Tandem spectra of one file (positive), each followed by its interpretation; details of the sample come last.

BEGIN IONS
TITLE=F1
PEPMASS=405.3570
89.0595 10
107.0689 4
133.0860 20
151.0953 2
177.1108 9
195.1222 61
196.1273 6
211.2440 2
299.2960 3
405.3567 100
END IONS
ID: [M+H]+ of C23H48O5; a weak lead is 2-[2-[2-(2-pentadecoxyethoxy)ethoxy]ethoxy]ethanol, CCCCCCCCCCCCCCCOCCOCCOCCOCCO or something close to it. Class: Organooxygen compounds. Confidence 0.66. Retention time: 7.7 min.
Ranked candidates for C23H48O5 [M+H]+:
  2-[2-[2-(2-pentadecoxyethoxy)ethoxy]ethoxy]ethanol, CCCCCCCCCCCCCCCOCCOCCOCCOCCO 66%
  not listed 34%
Annotated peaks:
  107.0689 = C4H11O3+
  195.1222 = C8H19O5+
  299.2960 = C19H39O2+
  405.3567 = C23H49O5+ (precursor)

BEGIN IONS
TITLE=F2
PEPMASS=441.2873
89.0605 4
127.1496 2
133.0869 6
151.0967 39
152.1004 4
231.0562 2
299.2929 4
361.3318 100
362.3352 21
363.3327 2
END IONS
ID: [M+H]+ of C21H44O7S; a weak lead is 2-[2-(2-pentadecoxyethoxy)ethoxy]ethyl hydrogen sulfate, CCCCCCCCCCCCCCCOCCOCCOCCOS(=O)(=O)O or something close to it. Class: Organic sulfuric acids and derivatives. Confidence 0.63. Retention time: 7.2 min.
Ranked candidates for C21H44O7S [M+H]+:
  2-[2-(2-pentadecoxyethoxy)ethoxy]ethyl hydrogen sulfate, CCCCCCCCCCCCCCCOCCOCCOCCOS(=O)(=O)O 63%
  not listed 37%
Annotated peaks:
  133.0869 = C6H13O3+
  151.0967 = C6H15O4+
  361.3318 = C21H45O4+ (loss of SO3)

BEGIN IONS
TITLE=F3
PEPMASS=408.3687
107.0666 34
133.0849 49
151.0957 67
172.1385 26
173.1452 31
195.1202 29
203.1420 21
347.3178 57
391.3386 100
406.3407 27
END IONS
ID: Tentative composition C22H50NO5+. Retention time: 7.5 min.

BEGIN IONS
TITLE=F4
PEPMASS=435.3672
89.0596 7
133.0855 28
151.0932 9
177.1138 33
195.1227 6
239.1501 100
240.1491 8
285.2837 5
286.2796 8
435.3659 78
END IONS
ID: Likely formula C24H50O6 ([M+H]+, ion C24H51O6+). A better scan would help confirm this. Confidence 0.76. Retention time: 7.4 min.
Ranked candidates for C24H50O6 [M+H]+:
  CCCCCCCCCCCCCCOCCOCCOCCOCCOCCO 26%
  CCCCCCCCOCCOCCOCCOCCOCCOCCCCCC 16%
  CCCCCCCOCCOCCOCCOCCOCCOCCCCCCC 7%
  CCCCCCCCCCOCCOCCOCCOCCOCCOCCCC 3%
  not listed 48%
Annotated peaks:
  195.1227 = C8H19O5+
  239.1501 = C10H23O6+
  435.3659 = C24H51O6+ (precursor)

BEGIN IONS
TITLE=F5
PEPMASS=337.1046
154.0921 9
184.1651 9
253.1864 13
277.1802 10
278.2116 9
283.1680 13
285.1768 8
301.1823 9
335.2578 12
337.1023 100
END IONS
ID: Tentative composition C18H18NaO5+. This ion alone may not settle the call. Retention time: 7.2 min.

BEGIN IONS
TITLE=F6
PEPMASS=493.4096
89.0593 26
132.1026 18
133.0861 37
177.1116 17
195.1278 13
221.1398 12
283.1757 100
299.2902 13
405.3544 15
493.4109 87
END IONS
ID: Tentative composition C27H57O7+. Confidence 0.80. Retention time: 7.7 min.
Ranked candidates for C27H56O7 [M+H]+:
  CCCCCCCCCCCCCCCOCCOCCOCCOCCOCCOCCO 18%
  CC(C)CCCC(C)CCCC(C)CCOCCOCCOCCOCCOCCOCCO 4%
  not listed 78%
Annotated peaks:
  283.1757 = C12H27O7+
  405.3544 = C23H49O5+ (loss of C4H8O2)
  493.4109 = C27H57O7+ (precursor)

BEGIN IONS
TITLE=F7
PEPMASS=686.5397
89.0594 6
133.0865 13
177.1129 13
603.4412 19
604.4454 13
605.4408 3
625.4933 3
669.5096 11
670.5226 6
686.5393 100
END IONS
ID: Likely formula C35H72O11 ([M+NH4]+, ion C35H76NO11+). Confidence 0.75. Retention time: 7.6 min.
Ranked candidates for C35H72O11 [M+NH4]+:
  CCCCCCCCCCCCCCCOCCOCCOCCOCCOCCOCCOCCOCCOCCOCCO 19%
  not listed 81%
Annotated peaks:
  89.0594 = C4H9O2+
  133.0865 = C6H13O3+
  177.1129 = C8H17O4+
  669.5096 = C35H73O11+ (loss of NH3)
  686.5393 = C35H76NO11+ (precursor)

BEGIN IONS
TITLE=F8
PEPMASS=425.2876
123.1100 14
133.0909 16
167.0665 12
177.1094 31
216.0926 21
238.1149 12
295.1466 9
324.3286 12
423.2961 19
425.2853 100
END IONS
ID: Tentative composition C22H42NaO6+. This ion alone may not settle the call. Retention time: 7.5 min.

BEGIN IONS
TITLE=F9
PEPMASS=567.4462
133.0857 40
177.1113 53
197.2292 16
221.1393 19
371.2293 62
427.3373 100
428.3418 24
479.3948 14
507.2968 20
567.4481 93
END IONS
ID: Likely formula C30H62O9 ([M+H]+, ion C30H63O9+). Class: Organooxygen compounds. Confidence 0.90. Retention time: 7.4 min.
Ranked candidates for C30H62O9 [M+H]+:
  CCCCCCCCCCCCCCOCCOCCOCCOCCOCCOCCOCCOCCO 43%
  not listed 57%
Annotated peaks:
  133.0857 = C6H13O3+
  177.1113 = C8H17O4+
  221.1393 = C10H21O5+
  371.2293 = C16H35O9+
  479.3948 = C26H55O7+ (loss of C4H8O2)
  567.4481 = C30H63O9+ (precursor)

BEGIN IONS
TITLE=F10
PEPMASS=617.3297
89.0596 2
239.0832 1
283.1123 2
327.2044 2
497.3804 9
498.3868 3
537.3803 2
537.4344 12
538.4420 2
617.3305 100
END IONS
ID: Tentative composition C30H45N6O8+. The call may need more than this one scan. Retention time: 7.5 min.

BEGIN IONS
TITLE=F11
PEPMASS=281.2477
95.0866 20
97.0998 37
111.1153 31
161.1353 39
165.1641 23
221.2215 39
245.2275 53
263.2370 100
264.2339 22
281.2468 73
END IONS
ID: Tentatively the lipid FA 18:2 (C18H32O2, [M+H]+). Retention time: 7.5 min.

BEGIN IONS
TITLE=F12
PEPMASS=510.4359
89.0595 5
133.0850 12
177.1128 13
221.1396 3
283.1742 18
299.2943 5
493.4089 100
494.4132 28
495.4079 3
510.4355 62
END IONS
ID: [M+NH4]+ of C27H56O7; a weak lead is CCCCCCCCCCCCCCCOCCOCCOCCOCCOCCOCCO or something close to it. Class: Organooxygen compounds. Confidence 0.63. Retention time: 7.7 min.
Ranked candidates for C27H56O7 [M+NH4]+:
  CCCCCCCCCCCCCCCOCCOCCOCCOCCOCCOCCO 63%
  not listed 37%
Annotated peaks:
  283.1742 = C12H27O7+
  493.4089 = C27H57O7+ (loss of NH3)
  510.4355 = C27H60NO7+ (precursor)

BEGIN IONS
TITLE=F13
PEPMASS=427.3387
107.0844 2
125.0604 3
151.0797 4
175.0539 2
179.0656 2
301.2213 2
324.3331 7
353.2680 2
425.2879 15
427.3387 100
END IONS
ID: Tentative composition C23H48NaO5+. This ion alone may not settle the call. Retention time: 7.6 min.

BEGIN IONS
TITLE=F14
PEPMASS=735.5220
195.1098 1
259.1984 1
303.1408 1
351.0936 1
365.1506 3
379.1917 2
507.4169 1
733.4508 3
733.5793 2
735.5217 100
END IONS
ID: Tentative composition C37H76NaO12+. This ion alone may not settle the call. Retention time: 7.6 min.

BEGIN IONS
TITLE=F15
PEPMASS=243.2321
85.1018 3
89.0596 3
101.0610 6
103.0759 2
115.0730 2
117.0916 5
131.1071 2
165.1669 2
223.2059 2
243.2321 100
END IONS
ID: Ion formula C15H31O2+; adduct and structure open. Retention time: 7.3 min.

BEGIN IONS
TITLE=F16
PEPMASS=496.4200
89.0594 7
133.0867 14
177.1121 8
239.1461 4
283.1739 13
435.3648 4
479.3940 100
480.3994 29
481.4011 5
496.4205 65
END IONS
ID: [M+NH4]+ of C26H54O7; a weak lead is 3,6,9,12,15,18-Hexaoxadotriacontan-1-ol, CCCCCCCCCCCCCCOCCOCCOCCOCCOCCOCCO or something close to it. Class: Organooxygen compounds. Confidence 0.67. Retention time: 7.4 min.
Ranked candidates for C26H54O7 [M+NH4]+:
  3,6,9,12,15,18-Hexaoxadotriacontan-1-ol, CCCCCCCCCCCCCCOCCOCCOCCOCCOCCOCCO 67%
  not listed 33%
Annotated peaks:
  283.1739 = C12H27O7+
  435.3648 = C24H51O6+ (loss of C2H7NO)
  479.3940 = C26H55O7+ (loss of NH3)
  496.4205 = C26H58NO7+ (precursor)

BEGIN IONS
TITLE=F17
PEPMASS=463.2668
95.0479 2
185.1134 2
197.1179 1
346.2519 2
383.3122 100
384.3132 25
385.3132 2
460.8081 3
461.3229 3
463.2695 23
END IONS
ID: [M+Na]+ of C21H44O7S; a weak lead is 2-[2-(2-pentadecoxyethoxy)ethoxy]ethyl hydrogen sulfate, CCCCCCCCCCCCCCCOCCOCCOCCOS(=O)(=O)O or something close to it. Class: Organic sulfuric acids and derivatives. Confidence 0.70. Retention time: 7.2 min.
Ranked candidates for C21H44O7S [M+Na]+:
  2-[2-(2-pentadecoxyethoxy)ethoxy]ethyl hydrogen sulfate, CCCCCCCCCCCCCCCOCCOCCOCCOS(=O)(=O)O 70%
  not listed 30%
Annotated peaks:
  383.3122 = C21H44NaO4+ (loss of SO3)
  463.2695 = C21H44NaO7S+ (precursor)

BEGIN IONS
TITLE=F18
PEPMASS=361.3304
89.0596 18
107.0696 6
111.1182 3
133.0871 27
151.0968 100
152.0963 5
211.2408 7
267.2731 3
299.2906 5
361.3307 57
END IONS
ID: [M+H]+ of C21H44O4; a weak lead is 2-[2-(2-pentadecoxyethoxy)ethoxy]ethanol, CCCCCCCCCCCCCCCOCCOCCOCCO or something close to it. A better scan would help confirm this. Confidence 0.62. Retention time: 7.8 min.
Ranked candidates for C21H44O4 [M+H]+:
  2-[2-(2-pentadecoxyethoxy)ethoxy]ethanol, CCCCCCCCCCCCCCCOCCOCCOCCO 62%
  1-[2-[2-(2-pentoxyethoxy)ethoxy]ethoxy]decane, CCCCCCCCCCOCCOCCOCCOCCCCC 3%
  not listed 35%
Annotated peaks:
  107.0696 = C4H11O3+
  151.0968 = C6H15O4+
  211.2408 = C15H31+
  361.3307 = C21H45O4+ (precursor)

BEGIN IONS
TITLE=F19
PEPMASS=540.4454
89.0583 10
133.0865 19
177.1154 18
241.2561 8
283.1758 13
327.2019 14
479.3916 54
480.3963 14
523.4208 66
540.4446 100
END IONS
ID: Tentative composition C28H62NO8+. This ion alone may not settle the call. Confidence 0.83. Retention time: 7.4 min.
Annotated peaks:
  283.1758 = C12H27O7+
  327.2019 = C14H31O8+
  479.3916 = C26H55O7+ (loss of C2H7NO)
  523.4208 = C28H59O8+ (loss of NH3)
  540.4446 = C28H62NO8+ (precursor)

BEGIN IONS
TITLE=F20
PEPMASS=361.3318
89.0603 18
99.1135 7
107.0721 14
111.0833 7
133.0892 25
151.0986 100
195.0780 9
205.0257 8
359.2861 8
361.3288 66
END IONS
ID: Ion formula C21H45O4+; adduct and structure open. A better scan would help confirm this. Some main peaks are unassigned, so the spectrum may be mixed. Retention time: 7.3 min.

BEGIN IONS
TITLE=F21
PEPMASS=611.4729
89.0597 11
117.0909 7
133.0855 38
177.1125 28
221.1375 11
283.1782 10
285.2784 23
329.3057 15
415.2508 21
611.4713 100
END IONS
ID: Likely CCCCCCCCCCCCCCOCCOCCOCCOCCOCCOCCOCCOCCOCCO or a close isomer (C32H66O10, [M+H]+). Class: Organooxygen compounds. Confidence 0.70. Retention time: 7.3 min.
Ranked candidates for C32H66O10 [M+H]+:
  CCCCCCCCCCCCCCOCCOCCOCCOCCOCCOCCOCCOCCOCCO 70%
  not listed 30%
Annotated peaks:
  89.0597 = C4H9O2+
  117.0909 = C6H13O2+
  133.0855 = C6H13O3+
  177.1125 = C8H17O4+
  221.1375 = C10H21O5+
  285.2784 = C18H37O2+
  329.3057 = C20H41O3+
  415.2508 = C18H39O10+
  611.4713 = C32H67O10+ (precursor)

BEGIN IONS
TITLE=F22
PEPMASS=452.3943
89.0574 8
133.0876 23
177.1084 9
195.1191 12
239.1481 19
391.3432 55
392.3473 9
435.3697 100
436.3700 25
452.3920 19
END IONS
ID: Ion formula C24H54NO6+; adduct and structure open. Class: Organooxygen compounds. A better scan would help confirm this. Confidence 0.97. Retention time: 7.4 min.
Annotated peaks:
  239.1481 = C10H23O6+
  391.3432 = C22H47O5+ (loss of C2H7NO)
  435.3697 = C24H51O6+ (loss of NH3)
  452.3920 = C24H54NO6+ (precursor)

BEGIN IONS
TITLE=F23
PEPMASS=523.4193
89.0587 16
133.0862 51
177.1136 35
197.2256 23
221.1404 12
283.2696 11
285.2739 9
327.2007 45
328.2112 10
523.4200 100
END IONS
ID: Likely formula C28H58O8 ([M+H]+, ion C28H59O8+). Class: Organooxygen compounds. Confidence 0.83. Retention time: 7.4 min.
Ranked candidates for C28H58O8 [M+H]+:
  CCCCCCCCCCCCCCOCCOCCOCCOCCOCCOCCOCCO 44%
  CC(C)(C)OCCCCCCCCCCCCOCCOCCOCCOCCOCCOCCO 6%
  not listed 50%
Annotated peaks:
  197.2256 = C14H29+
  327.2007 = C14H31O8+
  523.4200 = C28H59O8+ (precursor)

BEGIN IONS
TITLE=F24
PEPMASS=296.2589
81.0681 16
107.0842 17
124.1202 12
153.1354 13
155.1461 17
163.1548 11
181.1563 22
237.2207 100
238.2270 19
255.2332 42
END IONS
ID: Tentative composition C18H34NO2+. Retention time: 7.2 min.

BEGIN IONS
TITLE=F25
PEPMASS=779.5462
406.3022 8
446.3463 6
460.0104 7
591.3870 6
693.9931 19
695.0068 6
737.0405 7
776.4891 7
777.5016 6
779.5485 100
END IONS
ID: Tentative composition C39H80NaO13+. This ion alone may not settle the call. Retention time: 7.6 min.

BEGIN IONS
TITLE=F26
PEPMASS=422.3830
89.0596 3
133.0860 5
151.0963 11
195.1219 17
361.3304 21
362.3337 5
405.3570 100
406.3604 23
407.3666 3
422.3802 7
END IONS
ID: [M+NH4]+ of C23H48O5; a weak lead is 2-[2-[2-(2-pentadecoxyethoxy)ethoxy]ethoxy]ethanol, CCCCCCCCCCCCCCCOCCOCCOCCOCCO or something close to it. Confidence 0.64. Retention time: 7.8 min.
Ranked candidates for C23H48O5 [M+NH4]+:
  2-[2-[2-(2-pentadecoxyethoxy)ethoxy]ethoxy]ethanol, CCCCCCCCCCCCCCCOCCOCCOCCOCCO 64%
  not listed 36%
Annotated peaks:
  151.0963 = C6H15O4+
  195.1219 = C8H19O5+
  361.3304 = C21H45O4+ (loss of C2H7NO)
  405.3570 = C23H49O5+ (loss of NH3)
  422.3802 = C23H52NO5+ (precursor)

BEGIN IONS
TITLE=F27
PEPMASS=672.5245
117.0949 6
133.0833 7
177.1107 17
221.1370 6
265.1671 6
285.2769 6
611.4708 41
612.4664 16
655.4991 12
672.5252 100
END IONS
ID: Tentative composition C34H74NO11+. Confidence 0.58. Retention time: 7.3 min.
Annotated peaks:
  177.1107 = C8H17O4+
  221.1370 = C10H21O5+
  285.2769 = C18H37O2+
  611.4708 = C32H67O10+ (loss of C2H7NO)
  612.4664 = C31H66NO10+ (loss of C3H8O)
  655.4991 = C34H71O11+ (loss of NH3)
  672.5252 = C34H74NO11+ (precursor)

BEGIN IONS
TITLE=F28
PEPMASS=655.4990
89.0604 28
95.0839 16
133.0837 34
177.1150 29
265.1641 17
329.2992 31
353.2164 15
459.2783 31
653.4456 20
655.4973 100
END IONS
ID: Tentative composition C34H71O11+. Retention time: 7.3 min.

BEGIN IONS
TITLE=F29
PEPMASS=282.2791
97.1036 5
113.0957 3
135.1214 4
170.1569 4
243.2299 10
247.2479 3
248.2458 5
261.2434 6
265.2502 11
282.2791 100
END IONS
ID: Likely the lipid FA 18:1 amide (C18H35NO, [M+H]+). Retention time: 7.3 min.

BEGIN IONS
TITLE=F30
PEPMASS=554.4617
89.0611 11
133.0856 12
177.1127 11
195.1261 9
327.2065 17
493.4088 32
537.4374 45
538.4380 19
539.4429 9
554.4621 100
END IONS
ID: Tentative composition C29H64NO8+. This ion alone may not settle the call. Confidence 0.83. Retention time: 7.7 min.
Annotated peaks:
  493.4088 = C27H57O7+ (loss of C2H7NO)
  537.4374 = C29H61O8+ (loss of NH3)
  554.4621 = C29H64NO8+ (precursor)

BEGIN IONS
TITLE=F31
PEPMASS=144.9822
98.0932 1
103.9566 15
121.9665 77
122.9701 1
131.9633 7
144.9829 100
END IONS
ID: Tentative composition C5H2N2NaS+. A better scan would help confirm this. Retention time: 7.5 min.

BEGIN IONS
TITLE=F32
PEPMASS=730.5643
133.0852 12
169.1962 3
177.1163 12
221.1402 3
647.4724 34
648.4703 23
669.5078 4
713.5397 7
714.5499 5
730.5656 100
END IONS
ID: Tentative composition C37H80NO12+. A better scan would help confirm this. Retention time: 7.6 min.

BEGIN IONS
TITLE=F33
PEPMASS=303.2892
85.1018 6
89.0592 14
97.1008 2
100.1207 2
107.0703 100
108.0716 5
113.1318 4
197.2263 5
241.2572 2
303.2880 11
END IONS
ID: [M+H]+ of C18H38O3; a weak lead is 2-(2-tetradecoxyethoxy)ethanol, CCCCCCCCCCCCCCOCCOCCO or something close to it. Confidence 0.52. Retention time: 7.4 min.
Ranked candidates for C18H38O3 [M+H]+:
  2-(2-tetradecoxyethoxy)ethanol, CCCCCCCCCCCCCCOCCOCCO 52%
  not listed 48%
Annotated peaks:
  85.1018 = C6H13+
  107.0703 = C4H11O3+
  197.2263 = C14H29+
  303.2880 = C18H39O3+ (precursor)

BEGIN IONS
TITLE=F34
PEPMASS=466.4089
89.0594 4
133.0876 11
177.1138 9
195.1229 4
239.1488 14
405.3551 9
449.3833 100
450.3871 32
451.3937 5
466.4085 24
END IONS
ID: [M+NH4]+ of C25H52O6; a weak lead is CCCCCCCCCCCCCCCOCCOCCOCCOCCOCCO or something close to it. Class: Organooxygen compounds. Confidence 0.58. Retention time: 7.7 min.
Ranked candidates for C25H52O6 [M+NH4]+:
  CCCCCCCCCCCCCCCOCCOCCOCCOCCOCCO 58%
  not listed 42%
Annotated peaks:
  195.1229 = C8H19O5+
  239.1488 = C10H23O6+
  405.3551 = C23H49O5+ (loss of C2H7NO)
  449.3833 = C25H53O6+ (loss of NH3)
  466.4085 = C25H56NO6+ (precursor)

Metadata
Organism: Homo sapiens
Mass spectrometer: maXis
Preparation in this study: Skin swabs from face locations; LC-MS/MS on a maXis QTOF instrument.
Sample metadata: time: day 14, 88 hours after use; material: facial skin swab; treatment: Colgate facial cleanser
Data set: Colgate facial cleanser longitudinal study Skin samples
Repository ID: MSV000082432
